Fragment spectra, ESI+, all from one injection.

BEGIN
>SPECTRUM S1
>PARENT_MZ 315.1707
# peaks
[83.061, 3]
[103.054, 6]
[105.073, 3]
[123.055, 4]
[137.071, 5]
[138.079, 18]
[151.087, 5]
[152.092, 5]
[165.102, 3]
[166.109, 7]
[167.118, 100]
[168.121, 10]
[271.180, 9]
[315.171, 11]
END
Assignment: Fragment formulas: 167.118 C9H15N2O+, 137.071 C7H9N2O+, 103.054 C8H7+. Best ion formula, uncertain: C18H23N2O3+. Confidence 0.59. tR 336 s.

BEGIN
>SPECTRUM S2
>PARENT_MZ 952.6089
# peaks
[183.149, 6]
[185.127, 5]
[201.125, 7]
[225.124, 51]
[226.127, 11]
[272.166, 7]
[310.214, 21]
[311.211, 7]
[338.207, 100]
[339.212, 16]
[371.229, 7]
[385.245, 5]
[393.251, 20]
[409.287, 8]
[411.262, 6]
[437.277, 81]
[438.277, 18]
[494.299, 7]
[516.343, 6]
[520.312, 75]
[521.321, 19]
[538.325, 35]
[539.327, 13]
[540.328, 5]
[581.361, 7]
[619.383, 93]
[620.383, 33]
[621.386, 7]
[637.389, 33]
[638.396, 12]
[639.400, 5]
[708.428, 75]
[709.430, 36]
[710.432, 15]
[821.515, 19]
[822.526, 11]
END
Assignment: Best ion formula, uncertain: C46H82N9O12+. Confidence 0.54. tR 341 s.

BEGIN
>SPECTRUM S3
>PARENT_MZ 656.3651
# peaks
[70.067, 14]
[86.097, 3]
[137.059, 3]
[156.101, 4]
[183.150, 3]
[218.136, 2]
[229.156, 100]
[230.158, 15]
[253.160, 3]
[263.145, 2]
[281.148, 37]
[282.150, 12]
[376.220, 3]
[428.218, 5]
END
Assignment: Best ion formula, uncertain: C34H50N5O8+. tR 345 s.

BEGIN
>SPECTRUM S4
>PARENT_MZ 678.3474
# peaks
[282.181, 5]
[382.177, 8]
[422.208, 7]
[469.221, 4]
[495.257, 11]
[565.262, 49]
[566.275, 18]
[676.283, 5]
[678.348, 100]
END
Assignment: Best ion formula, uncertain: C34H49N5NaO8+. Confidence 0.60. tR 345 s.

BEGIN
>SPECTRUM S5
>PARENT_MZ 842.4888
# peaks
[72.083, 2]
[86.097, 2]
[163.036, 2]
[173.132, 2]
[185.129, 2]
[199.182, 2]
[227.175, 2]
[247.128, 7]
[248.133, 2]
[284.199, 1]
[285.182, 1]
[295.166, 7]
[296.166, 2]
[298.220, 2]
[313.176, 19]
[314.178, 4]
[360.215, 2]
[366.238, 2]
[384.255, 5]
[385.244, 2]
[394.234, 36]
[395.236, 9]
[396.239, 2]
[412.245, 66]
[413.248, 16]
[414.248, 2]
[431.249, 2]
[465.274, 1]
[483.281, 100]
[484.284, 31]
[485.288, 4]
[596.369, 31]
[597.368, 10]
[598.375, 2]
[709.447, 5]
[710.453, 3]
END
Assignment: Best ion formula, uncertain: C39H68N7O13+. Confidence 0.67. tR 346 s.

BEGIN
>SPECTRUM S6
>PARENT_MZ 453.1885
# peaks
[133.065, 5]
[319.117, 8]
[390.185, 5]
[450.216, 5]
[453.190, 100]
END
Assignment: Ion formula C24H30NaO7+; adduct and structure open. tR 361 s.

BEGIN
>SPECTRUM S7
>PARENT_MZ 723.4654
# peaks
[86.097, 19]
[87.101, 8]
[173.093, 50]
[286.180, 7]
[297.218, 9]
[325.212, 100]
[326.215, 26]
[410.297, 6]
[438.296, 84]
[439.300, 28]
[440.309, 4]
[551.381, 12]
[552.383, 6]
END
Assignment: Assigned ions: 551.381 C29H51N4O6+, 438.296 C23H40N3O5+, 173.093 C7H13N2O3+, 86.097 C5H12N+. C36H63N6O9+; most likely C36H62N6O9 as [M+H]+. No structure assigned. Confidence 0.71. tR 374 s.

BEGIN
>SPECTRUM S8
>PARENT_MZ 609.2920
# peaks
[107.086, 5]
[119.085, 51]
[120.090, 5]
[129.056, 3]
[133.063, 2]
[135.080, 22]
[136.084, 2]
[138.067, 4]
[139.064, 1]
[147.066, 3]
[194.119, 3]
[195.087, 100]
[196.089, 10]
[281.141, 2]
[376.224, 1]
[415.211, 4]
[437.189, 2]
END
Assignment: By mass alone: 135.080 C9H11O+, 119.085 C9H11+. No confident formula. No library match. tR 378 s.

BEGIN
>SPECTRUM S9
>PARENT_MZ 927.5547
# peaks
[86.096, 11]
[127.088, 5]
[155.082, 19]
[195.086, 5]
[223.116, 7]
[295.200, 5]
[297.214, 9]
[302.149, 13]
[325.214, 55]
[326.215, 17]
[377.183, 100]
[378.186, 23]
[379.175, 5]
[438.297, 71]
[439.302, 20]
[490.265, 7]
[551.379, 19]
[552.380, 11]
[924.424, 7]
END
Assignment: By mass alone: 155.082 C7H11N2O2+, 86.096 C5H12N+. No confident formula. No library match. tR 396 s.

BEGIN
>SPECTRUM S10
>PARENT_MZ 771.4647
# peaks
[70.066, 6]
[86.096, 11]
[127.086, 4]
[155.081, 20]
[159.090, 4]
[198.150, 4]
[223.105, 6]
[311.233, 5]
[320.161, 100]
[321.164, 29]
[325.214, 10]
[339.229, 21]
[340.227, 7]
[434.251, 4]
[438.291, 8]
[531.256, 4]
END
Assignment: Best ion formula, uncertain: C40H63N6O9+. Confidence 0.60. tR 398 s.

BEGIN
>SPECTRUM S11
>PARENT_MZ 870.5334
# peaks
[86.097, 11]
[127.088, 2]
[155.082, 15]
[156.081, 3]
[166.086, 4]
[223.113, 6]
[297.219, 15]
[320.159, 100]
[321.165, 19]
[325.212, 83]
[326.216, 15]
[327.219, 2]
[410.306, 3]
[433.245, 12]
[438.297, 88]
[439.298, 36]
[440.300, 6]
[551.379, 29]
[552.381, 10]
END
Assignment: Main product ions: 325.212 C17H29N2O4+, 155.082 C7H11N2O2+, 86.097 C5H12N+. Best ion formula, uncertain: C45H72N7O10+. Confidence 0.64. tR 402 s.

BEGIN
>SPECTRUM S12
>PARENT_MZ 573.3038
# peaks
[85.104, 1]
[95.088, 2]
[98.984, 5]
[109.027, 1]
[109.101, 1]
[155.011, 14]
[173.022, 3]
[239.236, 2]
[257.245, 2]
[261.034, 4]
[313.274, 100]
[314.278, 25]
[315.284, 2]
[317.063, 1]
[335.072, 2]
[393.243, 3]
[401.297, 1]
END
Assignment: Assigned ions: 313.274 C19H37O3+, 155.011 C3H8O5P+, 98.984 H4O4P+. Probably LPI 16:0, C25H49O12P, as [M+H]+. Confidence 0.90. tR 404 s.

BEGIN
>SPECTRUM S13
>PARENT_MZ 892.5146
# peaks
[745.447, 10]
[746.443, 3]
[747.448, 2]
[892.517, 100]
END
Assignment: Best ion formula, uncertain: C45H71N7NaO10+. This scan alone may not settle the call. Confidence 0.77. tR 405 s.

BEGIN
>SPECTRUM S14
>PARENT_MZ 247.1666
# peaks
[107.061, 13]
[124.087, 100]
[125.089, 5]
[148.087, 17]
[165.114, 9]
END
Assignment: Best ion formula, uncertain: C12H19N6+. Confidence 0.74. tR 792 s.

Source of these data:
Source given for the study: food metagenome
Mass spectrometer: maXis
Extract: ethanol
Method: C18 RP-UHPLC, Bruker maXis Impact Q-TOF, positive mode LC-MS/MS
Material: food and beverage
Study: Global Foodomics dataset 3500
Tags: food
Repository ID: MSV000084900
